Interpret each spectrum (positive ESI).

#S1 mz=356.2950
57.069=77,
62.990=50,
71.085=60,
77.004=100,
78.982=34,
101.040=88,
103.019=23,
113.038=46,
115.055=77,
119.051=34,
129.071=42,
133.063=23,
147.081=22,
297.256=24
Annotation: Small ions: 113.038 C9H5+, 71.085 C5H11+, 57.069 C4H9+. Retention 2091 s.

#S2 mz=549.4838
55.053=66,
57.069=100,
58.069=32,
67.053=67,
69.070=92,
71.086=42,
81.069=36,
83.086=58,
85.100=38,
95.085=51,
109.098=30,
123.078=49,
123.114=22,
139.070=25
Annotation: Ion C35H65O4+, likely [M+H-H2O]+ of C35H66O5; structure open. Class: Glycerolipids. This scan alone may not settle the call. Retention 2098 s.
Peaks:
- 55.053 C4H7+
- 57.069 C4H9+
- 67.053 C5H7+
- 69.070 C5H9+
- 71.086 C5H11+
- 81.069 C6H9+
- 83.086 C6H11+
- 85.100 C6H13+
- 95.085 C7H11+

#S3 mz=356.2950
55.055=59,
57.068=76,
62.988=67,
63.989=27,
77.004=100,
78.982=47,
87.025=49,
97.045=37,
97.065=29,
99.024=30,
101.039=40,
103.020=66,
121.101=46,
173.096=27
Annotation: Small ions: 97.065 C6H9O+, 55.055 C4H7+. Retention 2118 s.

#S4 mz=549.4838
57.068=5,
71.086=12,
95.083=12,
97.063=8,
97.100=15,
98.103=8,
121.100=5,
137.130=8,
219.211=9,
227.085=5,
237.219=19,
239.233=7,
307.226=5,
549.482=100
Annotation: The ion is C35H65O4+. This scan alone may not settle the call. Retention 2133 s.

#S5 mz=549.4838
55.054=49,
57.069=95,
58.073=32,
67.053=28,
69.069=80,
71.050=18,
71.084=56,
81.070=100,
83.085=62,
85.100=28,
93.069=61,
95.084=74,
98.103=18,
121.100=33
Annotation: Tentative composition C35H65O4+. Retention 2156 s.
Peaks:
- 55.054 C4H7+
- 57.069 C4H9+
- 67.053 C5H7+
- 69.069 C5H9+
- 71.084 C5H11+
- 81.070 C6H9+
- 83.085 C6H11+
- 85.100 C6H13+
- 93.069 C7H9+
- 95.084 C7H11+
- 121.100 C9H13+

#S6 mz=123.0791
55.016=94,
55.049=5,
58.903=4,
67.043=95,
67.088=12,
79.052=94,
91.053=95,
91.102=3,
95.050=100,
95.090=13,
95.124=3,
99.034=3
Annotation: The ion is C8H11O+. This scan alone may not settle the call. Much of the strong signal is not assigned to this ion. Retention 2185 s.

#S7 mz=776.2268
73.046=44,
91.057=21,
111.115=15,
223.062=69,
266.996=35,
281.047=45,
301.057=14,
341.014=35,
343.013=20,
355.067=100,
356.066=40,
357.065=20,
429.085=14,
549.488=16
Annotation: Small ions: 111.115 C8H15+. Retention 2194 s.

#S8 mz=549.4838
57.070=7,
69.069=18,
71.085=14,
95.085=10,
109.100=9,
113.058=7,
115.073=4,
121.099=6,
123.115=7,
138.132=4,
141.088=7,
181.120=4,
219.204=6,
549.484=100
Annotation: Tentative composition C35H65O4+. This scan alone may not settle the call. Retention 2201 s.

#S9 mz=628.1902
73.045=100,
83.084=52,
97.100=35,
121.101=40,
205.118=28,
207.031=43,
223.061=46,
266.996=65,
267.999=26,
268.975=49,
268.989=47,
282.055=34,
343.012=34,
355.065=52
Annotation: Likely siloxane background ion. This scan alone may not settle the call. Retention 2215 s.

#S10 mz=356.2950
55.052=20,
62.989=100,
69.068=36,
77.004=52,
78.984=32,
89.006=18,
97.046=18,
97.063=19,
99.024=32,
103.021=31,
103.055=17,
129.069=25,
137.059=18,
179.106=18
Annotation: Small ions: 129.069 C10H9+, 69.068 C5H9+. Retention 2220 s.

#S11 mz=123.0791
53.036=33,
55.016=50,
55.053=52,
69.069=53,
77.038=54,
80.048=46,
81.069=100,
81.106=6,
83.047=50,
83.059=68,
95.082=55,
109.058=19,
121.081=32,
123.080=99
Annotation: Ion C8H11O+, likely [M+H]+ of C8H10O; structure open. Retention 2223 s.
Peaks:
- 55.053 C4H7+ loss of C4H4O
- 69.069 C5H9+ loss of C3H2O
- 77.038 C6H5+ loss of C2H6O
- 81.069 C6H9+ loss of C2H2O
- 83.047 C5H7O+ loss of C3H4
- 123.080 precursor
Candidates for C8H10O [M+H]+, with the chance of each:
- 0.39 2,5-dimethylphenol, Cc1ccc(C)c(O)c1
- 0.05 8-oxatetracyclo[5.2.0.02,4.03,9]nonane, C1CC2C3C4OC1C4C23
- 0.05 2,3,3a,7a-tetrahydro-1-benzofuran, C1=CC2CCOC2C=C1
- 0.04 7-methylidenebicyclo[3.2.0]heptan-2-one, C=C1CC2CCC(=O)C12
- 0.47 other

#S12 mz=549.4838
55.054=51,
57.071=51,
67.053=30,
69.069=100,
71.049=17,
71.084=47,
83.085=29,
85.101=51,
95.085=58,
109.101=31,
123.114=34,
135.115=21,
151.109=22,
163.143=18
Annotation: Ion C35H65O4+, likely [M+H-H2O]+ of C35H66O5; structure open. Class: Glycerolipids. This scan alone may not settle the call. Retention 2227 s.
Peaks:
- 55.054 C4H7+
- 67.053 C5H7+
- 69.069 C5H9+
- 71.049 C4H7O+
- 71.084 C5H11+
- 83.085 C6H11+
- 85.101 C6H13+
- 95.085 C7H11+
- 109.101 C8H13+

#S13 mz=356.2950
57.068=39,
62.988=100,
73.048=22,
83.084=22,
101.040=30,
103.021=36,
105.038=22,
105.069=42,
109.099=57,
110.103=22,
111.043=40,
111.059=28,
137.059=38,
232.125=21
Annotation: Small ions: 105.069 C8H9+, 83.084 C6H11+. Retention 2249 s.

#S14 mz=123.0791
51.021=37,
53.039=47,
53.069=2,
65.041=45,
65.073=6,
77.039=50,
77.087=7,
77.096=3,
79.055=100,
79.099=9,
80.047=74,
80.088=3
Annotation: The ion is C8H11O+. This scan alone may not settle the call. Retention 2260 s.

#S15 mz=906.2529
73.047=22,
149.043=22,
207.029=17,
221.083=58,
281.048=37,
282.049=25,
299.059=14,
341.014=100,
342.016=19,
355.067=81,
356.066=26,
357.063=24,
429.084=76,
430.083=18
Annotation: Unassigned. Retention 2279 s.

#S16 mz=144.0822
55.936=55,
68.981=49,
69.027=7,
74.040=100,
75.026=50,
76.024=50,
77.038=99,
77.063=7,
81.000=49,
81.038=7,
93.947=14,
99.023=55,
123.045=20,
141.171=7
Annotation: Tentative composition C7H14NS+. This scan alone may not settle the call. Much of the strong signal is not assigned to this ion. Retention 2288 s.

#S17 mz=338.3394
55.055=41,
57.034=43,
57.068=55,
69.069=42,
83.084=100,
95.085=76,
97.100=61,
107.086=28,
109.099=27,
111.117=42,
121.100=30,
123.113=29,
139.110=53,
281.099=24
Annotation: Ion C22H44NO+, likely [M+H]+ of C22H43NO; structure open. Retention 2300 s.
Peaks:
- 57.034 C3H5O+
- 57.068 C4H9+
- 69.069 C5H9+
- 83.084 C6H11+
- 95.085 C7H11+
- 97.100 C7H13+
- 111.117 C8H15+
- 121.100 C9H13+
- 139.110 C9H15O+ loss of C13H29N

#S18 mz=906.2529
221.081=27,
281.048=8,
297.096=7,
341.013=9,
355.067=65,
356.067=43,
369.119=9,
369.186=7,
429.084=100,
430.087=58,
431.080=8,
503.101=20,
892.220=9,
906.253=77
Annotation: Likely siloxane background ion. Retention 2313 s.

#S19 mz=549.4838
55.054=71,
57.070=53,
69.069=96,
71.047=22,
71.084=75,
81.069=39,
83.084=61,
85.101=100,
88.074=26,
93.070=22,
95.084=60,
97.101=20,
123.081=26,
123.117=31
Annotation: Tentative composition C35H65O4+. This scan alone may not settle the call. Retention 2318 s.
Peaks:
- 55.054 C4H7+
- 57.070 C4H9+
- 69.069 C5H9+
- 81.069 C6H9+
- 85.101 C6H13+
- 93.070 C7H9+
- 95.084 C7H11+
- 97.101 C7H13+

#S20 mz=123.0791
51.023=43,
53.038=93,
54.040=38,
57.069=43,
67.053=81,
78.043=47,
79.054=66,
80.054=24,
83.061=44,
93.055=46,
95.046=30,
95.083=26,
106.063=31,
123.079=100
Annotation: Tentative composition C8H11O+. Retention 2344 s.
Peaks:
- 51.023 C4H3+ loss of C4H8O
- 53.038 C4H5+ loss of C4H6O
- 57.069 C4H9+ loss of C4H2O
- 67.053 C5H7+ loss of C3H4O
- 79.054 C6H7+ loss of C2H4O
- 123.079 precursor

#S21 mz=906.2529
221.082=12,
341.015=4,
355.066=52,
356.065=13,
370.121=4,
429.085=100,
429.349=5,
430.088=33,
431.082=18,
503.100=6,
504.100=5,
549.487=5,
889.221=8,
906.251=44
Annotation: Likely siloxane background ion. This scan alone may not settle the call. Retention 2345 s.

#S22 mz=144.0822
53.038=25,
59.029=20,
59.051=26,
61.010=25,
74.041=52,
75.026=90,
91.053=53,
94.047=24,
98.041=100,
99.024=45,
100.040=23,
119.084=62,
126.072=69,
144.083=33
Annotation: Precursor loses H2O to 126.072, C2H7N to 99.024, C2H6O to 98.041. Small ions: 53.038 C4H5+. Retention 2347 s.

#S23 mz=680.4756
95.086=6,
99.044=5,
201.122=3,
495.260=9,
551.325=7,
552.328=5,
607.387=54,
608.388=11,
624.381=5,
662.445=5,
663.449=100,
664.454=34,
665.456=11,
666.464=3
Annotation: [M+NH4]+ of C42H63O4P; best candidate, uncertain: Tris(2,4-di-tert-butylphenyl)phosphate, CC(C)(C)c1ccc(OP(=O)(Oc2ccc(C(C)(C)C)cc2C(C)(C)C)Oc2ccc(C(C)(C)C)cc2C(C)(C)C)c(C(C)(C)C)c1. Retention 2361 s.
Peaks:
- 495.260 C30H40O4P+ loss of C12H27N
- 551.325 C34H48O4P+ loss of C8H19N
- 607.387 C38H56O4P+ loss of C4H11N
- 663.449 C42H64O4P+ loss of NH3
Candidates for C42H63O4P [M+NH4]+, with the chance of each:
- 0.63 Tris(2,4-di-tert-butylphenyl)phosphate, CC(C)(C)c1ccc(OP(=O)(Oc2ccc(C(C)(C)C)cc2C(C)(C)C)Oc2ccc(C(C)(C)C)cc2C(C)(C)C)c(C(C)(C)C)c1
- 0.37 other

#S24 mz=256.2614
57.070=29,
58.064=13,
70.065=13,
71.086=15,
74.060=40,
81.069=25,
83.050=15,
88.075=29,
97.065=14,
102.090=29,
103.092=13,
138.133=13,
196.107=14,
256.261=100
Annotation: Likely Palmitamide, CCCCCCCCCCCCCCCC(N)=O or a close isomer (C16H33NO, [M+H]+). Retention 2384 s.
Peaks:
- 57.070 C4H9+ loss of C12H25NO
- 58.064 C3H8N+ loss of C13H26O
- 70.065 C4H8N+ loss of C12H26O
- 71.086 C5H11+ loss of C11H23NO
- 74.060 C3H8NO+ loss of C13H26
- 81.069 C6H9+ loss of C10H25NO
- 88.075 C4H10NO+ loss of C12H24
- 102.090 C5H12NO+ loss of C11H22
- 256.261 precursor
Candidates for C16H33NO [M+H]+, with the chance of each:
- 0.45 Palmitamide, CCCCCCCCCCCCCCCC(N)=O
- 0.55 other

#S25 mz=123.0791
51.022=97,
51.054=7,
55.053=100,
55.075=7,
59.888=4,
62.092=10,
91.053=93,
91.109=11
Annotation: Ion C8H11O+, likely [M+H]+ of C8H10O; structure open. Retention 2399 s.
Peaks:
- 51.022 C4H3+ loss of C4H8O
- 55.053 C4H7+ loss of C4H4O
- 91.053 C7H7+ loss of CH4O
Candidates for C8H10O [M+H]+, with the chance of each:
- 0.06 2-Methylanisole, COc1ccccc1C
- 0.04 2-methylhept-2-en-6-ynal, C#CCCC=C(C)C=O
- 0.04 oct-4-en-6-ynal, CC#CC=CCCC=O
- 0.86 other

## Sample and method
Sample origin: Brachypodium distachyon
MS platform: 6520 Quadrupole Time-of-Flight LC/MS
Preparation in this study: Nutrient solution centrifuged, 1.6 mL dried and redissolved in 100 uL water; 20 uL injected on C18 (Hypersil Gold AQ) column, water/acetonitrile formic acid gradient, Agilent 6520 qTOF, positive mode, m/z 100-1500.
Strain: Bd21 and SBW25
Material: plant growth solution
Dataset: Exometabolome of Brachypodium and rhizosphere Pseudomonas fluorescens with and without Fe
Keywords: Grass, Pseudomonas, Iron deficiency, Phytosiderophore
